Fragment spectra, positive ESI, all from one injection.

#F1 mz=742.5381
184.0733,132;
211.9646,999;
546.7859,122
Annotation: Best ion formula, uncertain: C41H77NO8P+. This scan alone may not settle the call. Some main peaks are unassigned, so the spectrum may be mixed. RT 5.5 min.

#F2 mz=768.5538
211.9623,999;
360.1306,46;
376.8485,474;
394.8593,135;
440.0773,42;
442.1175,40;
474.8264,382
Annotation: Best ion formula, uncertain: C43H79NO8P+. This scan alone may not settle the call. Some main peaks are unassigned, so the spectrum may be mixed. RT 5.2 min.

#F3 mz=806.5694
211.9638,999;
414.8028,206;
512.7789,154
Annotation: Best ion formula, uncertain: C46H81NO8P+. Some main peaks are unassigned, so the spectrum may be mixed. RT 5.1 min.

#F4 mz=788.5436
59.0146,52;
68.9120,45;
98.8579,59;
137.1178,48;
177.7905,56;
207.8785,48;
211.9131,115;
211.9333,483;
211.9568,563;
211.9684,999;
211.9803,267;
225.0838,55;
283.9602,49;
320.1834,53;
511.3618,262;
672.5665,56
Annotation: Best ion formula, uncertain: C42H79NO10P+. This scan alone may not settle the call. RT 3.7 min.

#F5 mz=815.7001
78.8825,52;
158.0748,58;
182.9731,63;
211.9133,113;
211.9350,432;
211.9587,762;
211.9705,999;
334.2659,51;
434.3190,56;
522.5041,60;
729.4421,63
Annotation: Best ion formula, uncertain: C47H96N2O6P+. Some main peaks are unassigned, so the spectrum may be mixed. RT 3.7 min.

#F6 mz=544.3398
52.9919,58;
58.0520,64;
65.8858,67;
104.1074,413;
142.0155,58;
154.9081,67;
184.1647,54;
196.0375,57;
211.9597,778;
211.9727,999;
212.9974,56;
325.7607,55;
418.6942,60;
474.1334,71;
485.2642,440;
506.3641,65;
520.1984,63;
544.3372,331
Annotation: Best ion formula, uncertain: C28H51NO7P+. This scan alone may not settle the call. RT 4.4 min.

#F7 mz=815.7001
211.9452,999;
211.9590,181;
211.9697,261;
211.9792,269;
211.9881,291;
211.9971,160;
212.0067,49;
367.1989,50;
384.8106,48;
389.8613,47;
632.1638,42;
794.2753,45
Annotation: Best ion formula, uncertain: C47H96N2O6P+. Some main peaks are unassigned, so the spectrum may be mixed. RT 1.3 min.

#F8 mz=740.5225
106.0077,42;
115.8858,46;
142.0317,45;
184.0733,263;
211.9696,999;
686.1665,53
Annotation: Ion formula C41H75NO8P+; adduct and structure open. This scan alone may not settle the call. RT 3.0 min.

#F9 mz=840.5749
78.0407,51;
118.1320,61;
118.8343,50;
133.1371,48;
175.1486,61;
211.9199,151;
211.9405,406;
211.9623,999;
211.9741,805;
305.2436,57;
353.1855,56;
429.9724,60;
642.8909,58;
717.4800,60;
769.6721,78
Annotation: Best ion formula, uncertain: C46H83NO10P+. Some main peaks are unassigned, so the spectrum may be mixed. RT 3.5 min.

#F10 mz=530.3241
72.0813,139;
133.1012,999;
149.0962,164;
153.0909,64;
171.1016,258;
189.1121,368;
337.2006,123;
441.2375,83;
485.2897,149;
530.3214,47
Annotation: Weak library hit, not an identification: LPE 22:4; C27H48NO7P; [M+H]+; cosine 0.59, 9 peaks. Formula candidates: C27H49NO7P+ 0.74. The first would be C27H48NO7P as [M+H]+. Under C27H49NO7P+: peaks explained: 189.1121 C9H17O4+, 171.1016 C9H15O3+, 149.0962 C10H13O+, 133.1012 C10H13+. RT 4.1 min.

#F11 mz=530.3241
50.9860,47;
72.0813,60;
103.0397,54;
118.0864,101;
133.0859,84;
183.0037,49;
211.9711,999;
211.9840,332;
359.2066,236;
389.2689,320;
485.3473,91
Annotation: Small ions: 133.0859 C6H13O3+, 118.0864 C5H12NO2+. RT 2.9 min.

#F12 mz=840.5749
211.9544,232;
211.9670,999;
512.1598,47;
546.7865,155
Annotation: Best ion formula, uncertain: C46H83NO10P+. RT 4.7 min.

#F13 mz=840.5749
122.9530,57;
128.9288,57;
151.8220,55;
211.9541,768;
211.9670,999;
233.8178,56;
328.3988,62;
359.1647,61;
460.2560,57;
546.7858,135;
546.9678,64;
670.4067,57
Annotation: Assigned ions: 670.4067 C35H61NO9P+, 359.1647 C24H23O3+. Best ion formula, uncertain: C46H83NO10P+. RT 5.1 min.

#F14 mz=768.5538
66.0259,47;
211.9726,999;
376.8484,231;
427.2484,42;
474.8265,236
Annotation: Best ion formula, uncertain: C43H79NO8P+. RT 2.8 min.

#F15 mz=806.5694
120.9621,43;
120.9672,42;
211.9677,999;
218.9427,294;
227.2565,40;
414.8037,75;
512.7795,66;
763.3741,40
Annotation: Best ion formula, uncertain: C46H81NO8P+. Some main peaks are unassigned, so the spectrum may be mixed. RT 3.1 min.

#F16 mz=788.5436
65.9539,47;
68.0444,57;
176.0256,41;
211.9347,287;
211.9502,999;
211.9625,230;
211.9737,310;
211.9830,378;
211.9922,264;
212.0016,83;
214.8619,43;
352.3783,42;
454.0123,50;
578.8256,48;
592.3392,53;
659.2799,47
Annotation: Best ion formula, uncertain: C42H79NO10P+. RT 1.3 min.

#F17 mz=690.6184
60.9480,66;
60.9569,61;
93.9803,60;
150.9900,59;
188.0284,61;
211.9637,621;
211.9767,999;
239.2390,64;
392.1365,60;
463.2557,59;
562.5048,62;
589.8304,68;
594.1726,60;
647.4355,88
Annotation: Reads as inorganic or metal-containing ion. RT 2.7 min.

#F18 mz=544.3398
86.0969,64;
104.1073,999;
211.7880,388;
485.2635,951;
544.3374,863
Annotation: Peaks explained: 104.1073 C5H14NO+, 86.0969 C5H12N+. Probably LPC 20:4, C28H50NO7P, as [M+H]+. RT 3.9 min.

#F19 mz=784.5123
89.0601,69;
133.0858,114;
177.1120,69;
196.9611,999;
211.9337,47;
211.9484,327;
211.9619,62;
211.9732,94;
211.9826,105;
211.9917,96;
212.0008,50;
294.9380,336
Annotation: Small ions: 133.0858 C6H13O3+, 89.0601 C4H9O2+. RT 1.4 min.

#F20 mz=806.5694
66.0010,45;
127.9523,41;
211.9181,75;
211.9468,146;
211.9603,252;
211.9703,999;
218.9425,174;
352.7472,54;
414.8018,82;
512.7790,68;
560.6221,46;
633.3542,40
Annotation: Best ion formula, uncertain: C46H81NO8P+. RT 3.5 min.

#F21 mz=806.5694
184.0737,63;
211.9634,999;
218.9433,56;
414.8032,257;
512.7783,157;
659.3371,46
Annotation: Best ion formula, uncertain: C46H81NO8P+. Some main peaks are unassigned, so the spectrum may be mixed. RT 4.3 min.

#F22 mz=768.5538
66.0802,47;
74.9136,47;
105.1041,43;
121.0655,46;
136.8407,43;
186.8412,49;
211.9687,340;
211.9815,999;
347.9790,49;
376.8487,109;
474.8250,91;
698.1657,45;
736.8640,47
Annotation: Best ion formula, uncertain: C43H79NO8P+. This scan alone may not settle the call. RT 2.4 min.

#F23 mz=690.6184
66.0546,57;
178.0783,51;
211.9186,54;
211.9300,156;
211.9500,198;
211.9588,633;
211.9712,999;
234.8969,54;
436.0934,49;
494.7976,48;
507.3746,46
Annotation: Reads as inorganic or metal-containing ion. RT 3.5 min.

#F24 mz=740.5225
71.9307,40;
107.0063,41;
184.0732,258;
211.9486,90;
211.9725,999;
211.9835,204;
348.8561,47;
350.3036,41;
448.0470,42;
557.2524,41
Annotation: C41H75NO8P+; most likely C41H74NO8P as [M+H]+. No structure assigned. Class: Glycerophospholipids. RT 2.6 min.

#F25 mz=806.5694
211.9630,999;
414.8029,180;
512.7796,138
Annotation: Best ion formula, uncertain: C46H81NO8P+. Some main peaks are unassigned, so the spectrum may be mixed. RT 4.7 min.

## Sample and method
Sample origin: Saccharomyces cerevisiae
Mass spectrometer: Q Exactive
Sample: method: LC-MS PRM, Q Exactive HF, C18 reverse phase; material: yeast lipid extract spiked with target lipid standards
Dataset: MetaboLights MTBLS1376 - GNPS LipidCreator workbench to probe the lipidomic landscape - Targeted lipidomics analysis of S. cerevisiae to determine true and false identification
Keywords: GNPS Metabolomics MetaboLights
